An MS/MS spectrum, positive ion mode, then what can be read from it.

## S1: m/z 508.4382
strong (>30%): 104.107 149.096 [C10H13O+] 427.358 [C29H47O2+ (loss of C2H11NO2)]
medium (5-30%): 55.055 [C4H7+] 57.070 [C4H9+] 60.081 69.070 [C5H9+] 86.097 87.100 125.000 165.091 [C10H13O2+] 184.074 [C9H12O4+•]
weak (<5%): 71.073 81.070 [C6H9+] 93.070 [C7H9+] 95.086 [C7H11+] 105.111 109.102 121.102 123.117 295.975 445.330 487.069
Ion formula C31H58NO4+; adduct and structure open. Likely class: Prenol lipids. A better scan would help confirm this. Confidence 0.91. RT 8.0 min.

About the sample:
Sample origin: Mus musculus
Acquired on: Q Exactive
Study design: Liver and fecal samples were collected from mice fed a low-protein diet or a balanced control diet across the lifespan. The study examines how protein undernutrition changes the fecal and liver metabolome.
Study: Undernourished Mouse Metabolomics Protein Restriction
